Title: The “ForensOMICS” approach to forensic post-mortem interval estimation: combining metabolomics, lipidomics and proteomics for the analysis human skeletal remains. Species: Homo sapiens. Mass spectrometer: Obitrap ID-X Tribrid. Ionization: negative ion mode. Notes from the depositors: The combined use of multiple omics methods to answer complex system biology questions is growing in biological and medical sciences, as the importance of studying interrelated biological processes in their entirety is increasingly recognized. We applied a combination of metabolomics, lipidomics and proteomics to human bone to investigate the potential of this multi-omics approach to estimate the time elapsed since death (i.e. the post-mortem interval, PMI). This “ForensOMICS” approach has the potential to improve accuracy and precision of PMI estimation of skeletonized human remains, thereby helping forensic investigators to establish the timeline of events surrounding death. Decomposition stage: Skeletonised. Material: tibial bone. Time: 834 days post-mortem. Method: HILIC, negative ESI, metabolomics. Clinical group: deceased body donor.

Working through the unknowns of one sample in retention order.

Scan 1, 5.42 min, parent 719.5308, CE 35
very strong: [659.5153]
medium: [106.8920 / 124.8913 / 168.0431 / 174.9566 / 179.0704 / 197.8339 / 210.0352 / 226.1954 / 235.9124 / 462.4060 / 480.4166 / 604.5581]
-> Ion formula probably C38H76N2O8P-. A better scan would help confirm this. The spectrum may be mixed.

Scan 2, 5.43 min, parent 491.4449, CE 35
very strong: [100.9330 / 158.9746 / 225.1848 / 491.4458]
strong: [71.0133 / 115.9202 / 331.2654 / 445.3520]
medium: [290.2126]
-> Ion formula probably C32H59O3-. Some main peaks are unassigned, so the spectrum may be mixed. The spectrum may be mixed.

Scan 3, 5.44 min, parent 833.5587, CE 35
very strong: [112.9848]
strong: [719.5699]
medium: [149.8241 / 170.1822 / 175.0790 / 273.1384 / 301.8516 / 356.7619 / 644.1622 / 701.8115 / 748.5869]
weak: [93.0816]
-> Ion formula probably C43H78N4NaO10-. This ion alone may not settle the call. Confidence 0.69.
Peaks:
112.9848 C2H2NaO4-

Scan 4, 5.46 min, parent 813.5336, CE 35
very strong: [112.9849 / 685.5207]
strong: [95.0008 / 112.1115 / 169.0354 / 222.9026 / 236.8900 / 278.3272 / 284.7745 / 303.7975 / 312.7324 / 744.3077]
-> Ion formula probably C41H79N2NaO10P-. This ion alone may not settle the call. Some main peaks are unassigned, so the spectrum may be mixed.

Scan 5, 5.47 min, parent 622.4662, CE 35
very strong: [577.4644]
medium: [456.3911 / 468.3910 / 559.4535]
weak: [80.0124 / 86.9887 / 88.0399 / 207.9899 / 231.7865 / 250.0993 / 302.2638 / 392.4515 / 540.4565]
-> The ion is C36H64NO7-. A better scan would help confirm this. Confidence 0.97.

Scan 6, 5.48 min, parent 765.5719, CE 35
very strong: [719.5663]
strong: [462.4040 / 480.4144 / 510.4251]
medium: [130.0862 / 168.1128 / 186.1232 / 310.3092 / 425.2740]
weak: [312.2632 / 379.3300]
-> Ion formula probably C42H77N4O8-. Confidence 0.71.
Peaks:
719.5663 C41H75N4O6- loss of CH2O2
480.4144 C28H54N3O3-
462.4040 C28H52N3O2-
425.2740 C21H37N4O5-
310.3092 C20H40NO-
186.1232 C8H16N3O2-
168.1128 C8H14N3O-
130.0862 C6H12NO2-

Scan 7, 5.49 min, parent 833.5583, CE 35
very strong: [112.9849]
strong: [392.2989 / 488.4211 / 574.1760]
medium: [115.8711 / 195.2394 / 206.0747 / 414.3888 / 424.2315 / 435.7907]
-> Ion formula probably C43H78N4NaO10-. This ion alone may not settle the call. Confidence 0.70.
Peaks:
392.2989 C20H42NO6-
206.0747 C4H13N3NaO5-
112.9849 C2H2NaO4-

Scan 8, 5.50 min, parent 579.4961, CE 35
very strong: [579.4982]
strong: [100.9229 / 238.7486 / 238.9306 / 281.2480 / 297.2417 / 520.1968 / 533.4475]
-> Ion formula probably C36H67O5-. A better scan would help confirm this. The spectrum may be mixed.

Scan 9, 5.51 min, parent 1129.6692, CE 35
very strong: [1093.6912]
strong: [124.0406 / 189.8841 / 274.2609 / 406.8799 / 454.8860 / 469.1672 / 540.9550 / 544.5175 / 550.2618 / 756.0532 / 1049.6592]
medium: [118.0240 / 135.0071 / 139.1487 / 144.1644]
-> Neutral losses: HCl to 1093.6912.

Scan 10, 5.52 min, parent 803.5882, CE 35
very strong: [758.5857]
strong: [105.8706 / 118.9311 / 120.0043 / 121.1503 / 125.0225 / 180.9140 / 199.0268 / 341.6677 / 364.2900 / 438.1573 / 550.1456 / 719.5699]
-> Ion formula probably C48H81O9-. The selected precursor is its M+2 isotope peak.

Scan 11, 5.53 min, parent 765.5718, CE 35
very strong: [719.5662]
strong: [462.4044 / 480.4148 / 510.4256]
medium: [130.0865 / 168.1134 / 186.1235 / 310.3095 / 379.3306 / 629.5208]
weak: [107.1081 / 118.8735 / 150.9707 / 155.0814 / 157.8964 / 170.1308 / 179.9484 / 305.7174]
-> Ion formula probably C42H77N4O8-. Confidence 0.71.
Peaks:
719.5662 C41H75N4O6- loss of CH2O2
462.4044 C28H52N3O2-
310.3095 C20H40NO-
186.1235 C8H16N3O2-
168.1134 C8H14N3O-
130.0865 C6H12NO2-

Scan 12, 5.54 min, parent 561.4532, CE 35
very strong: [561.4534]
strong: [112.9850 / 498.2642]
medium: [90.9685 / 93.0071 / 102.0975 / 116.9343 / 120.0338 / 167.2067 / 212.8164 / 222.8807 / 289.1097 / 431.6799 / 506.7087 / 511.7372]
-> Ion formula probably C35H61O5-. This ion alone may not settle the call.

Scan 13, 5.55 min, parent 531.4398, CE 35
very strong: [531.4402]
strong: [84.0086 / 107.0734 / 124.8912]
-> The ion is C34H59O4-. A better scan would help confirm this. The spectrum may be mixed.

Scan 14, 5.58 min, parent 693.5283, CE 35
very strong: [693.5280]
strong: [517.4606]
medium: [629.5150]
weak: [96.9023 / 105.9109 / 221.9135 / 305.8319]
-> Reads as inorganic or metal-containing ion. Confidence 0.65.

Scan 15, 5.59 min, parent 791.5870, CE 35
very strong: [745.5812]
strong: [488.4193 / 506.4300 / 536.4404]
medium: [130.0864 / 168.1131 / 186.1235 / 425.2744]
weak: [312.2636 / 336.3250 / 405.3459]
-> Ion formula probably C42H84N2O9P-. A better scan would help confirm this. Confidence 0.73.
Peaks:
745.5812 C41H82N2O7P- loss of CH2O2
536.4404 C29H63NO5P-
506.4300 C28H61NO4P-
488.4193 C28H59NO3P-
130.0864 C6H12NO2-

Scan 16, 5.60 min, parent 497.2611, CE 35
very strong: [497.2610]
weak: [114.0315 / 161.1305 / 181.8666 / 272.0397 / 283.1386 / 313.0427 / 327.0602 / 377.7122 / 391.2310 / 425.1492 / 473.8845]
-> Candidate ion formulas, none certain: C23H37N4O8- 0.09.
